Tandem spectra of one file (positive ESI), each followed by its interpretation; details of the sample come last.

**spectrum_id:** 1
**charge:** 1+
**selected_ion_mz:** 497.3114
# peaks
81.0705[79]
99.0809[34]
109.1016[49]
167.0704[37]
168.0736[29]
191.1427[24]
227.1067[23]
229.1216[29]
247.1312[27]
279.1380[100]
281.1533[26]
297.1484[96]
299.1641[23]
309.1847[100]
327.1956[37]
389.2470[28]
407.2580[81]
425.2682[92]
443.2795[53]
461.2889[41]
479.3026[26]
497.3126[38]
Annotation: Precursor loses H2O to 479.3026, 2 H2O to 461.2889, 3 H2O to 443.2795. Likely formula C27H44O8 ([M+H]+, ion C27H45O8+). Class: Steroids and steroid derivatives. (p = 0.95). tR 311 s.

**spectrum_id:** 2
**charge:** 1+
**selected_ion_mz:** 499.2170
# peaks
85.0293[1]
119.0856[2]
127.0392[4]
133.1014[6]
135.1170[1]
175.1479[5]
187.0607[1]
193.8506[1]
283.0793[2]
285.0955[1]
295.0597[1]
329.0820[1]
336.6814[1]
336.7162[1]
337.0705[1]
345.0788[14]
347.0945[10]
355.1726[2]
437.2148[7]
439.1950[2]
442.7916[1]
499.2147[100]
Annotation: Precursor loses C2H4O2 to 439.1950. Likely formula C22H36O11 ([M+Na]+, ion C22H36NaO11+). This scan alone may not settle the call. (p = 0.92). tR 313 s.
Chance of each structure for C22H36O11 [M+Na]+: C=CC(C)(CCC=C(C)CO)OC1OC(COC(=O)CC(C)(O)CC(=O)O)C(O)C(O)C1O (in silico): 0.12 | something else: 0.88

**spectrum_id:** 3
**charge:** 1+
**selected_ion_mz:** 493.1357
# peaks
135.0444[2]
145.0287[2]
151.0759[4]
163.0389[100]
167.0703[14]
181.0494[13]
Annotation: Tentative composition C23H25O12+. (p = 0.58). tR 323 s.

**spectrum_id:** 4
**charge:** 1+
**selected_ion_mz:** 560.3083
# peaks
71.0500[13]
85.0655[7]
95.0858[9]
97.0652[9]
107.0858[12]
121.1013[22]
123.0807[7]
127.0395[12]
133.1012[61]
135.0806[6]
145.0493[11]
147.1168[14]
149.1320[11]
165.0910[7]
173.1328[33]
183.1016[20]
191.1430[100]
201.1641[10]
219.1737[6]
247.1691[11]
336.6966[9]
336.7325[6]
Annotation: Likely formula C27H42O11 ([M+NH4]+, ion C27H46NO11+). (p = 0.78). tR 324 s.

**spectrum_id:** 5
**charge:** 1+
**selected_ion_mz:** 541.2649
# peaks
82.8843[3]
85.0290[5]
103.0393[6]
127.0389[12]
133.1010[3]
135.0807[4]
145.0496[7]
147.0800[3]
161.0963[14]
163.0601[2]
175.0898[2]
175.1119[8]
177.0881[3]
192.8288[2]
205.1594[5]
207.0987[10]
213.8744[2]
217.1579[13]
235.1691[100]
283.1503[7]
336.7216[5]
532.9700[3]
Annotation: Precursor loses C12H20O10 to 217.1579. Likely formula C27H40O11 ([M+H]+, ion C27H41O11+). (p = 0.85). tR 325 s.

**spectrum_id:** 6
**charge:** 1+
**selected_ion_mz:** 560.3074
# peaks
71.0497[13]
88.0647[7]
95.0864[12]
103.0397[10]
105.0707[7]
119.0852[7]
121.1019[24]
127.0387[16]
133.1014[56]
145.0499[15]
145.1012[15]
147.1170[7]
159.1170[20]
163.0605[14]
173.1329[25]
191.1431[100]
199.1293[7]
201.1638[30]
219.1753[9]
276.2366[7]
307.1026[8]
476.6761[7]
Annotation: Likely formula C27H42O11 ([M+NH4]+, ion C27H46NO11+). (p = 0.79). tR 325 s.

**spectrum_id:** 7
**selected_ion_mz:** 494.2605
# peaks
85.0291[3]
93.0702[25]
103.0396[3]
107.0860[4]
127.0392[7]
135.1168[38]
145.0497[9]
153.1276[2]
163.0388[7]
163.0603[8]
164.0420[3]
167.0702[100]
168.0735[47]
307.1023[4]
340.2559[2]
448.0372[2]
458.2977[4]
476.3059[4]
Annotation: Likely formula C22H36O11 ([M+NH4]+, ion C22H40NO11+). This scan alone may not settle the call. (p = 0.77). tR 327 s.
Chance of each structure for C22H36O11 [M+NH4]+: CC(C)=CCCC(C)=CC(=O)OC1OC(COC2OC(C)C(O)C(O)C2O)C(O)C(O)C1O: 0.16 | something else: 0.84

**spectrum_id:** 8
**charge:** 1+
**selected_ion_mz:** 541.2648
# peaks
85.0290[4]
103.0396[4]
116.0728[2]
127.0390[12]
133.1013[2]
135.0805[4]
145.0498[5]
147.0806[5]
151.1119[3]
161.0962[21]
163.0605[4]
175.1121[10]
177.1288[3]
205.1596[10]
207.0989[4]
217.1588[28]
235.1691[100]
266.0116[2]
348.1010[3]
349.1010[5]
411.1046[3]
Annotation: Precursor loses C12H20O10 to 217.1588. Likely formula C27H40O11 ([M+H]+, ion C27H41O11+). (p = 0.86). tR 327 s.

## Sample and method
Organism or sample type: Cochliostema odoratissimum
Instrument: Orbitrap Fusion
Run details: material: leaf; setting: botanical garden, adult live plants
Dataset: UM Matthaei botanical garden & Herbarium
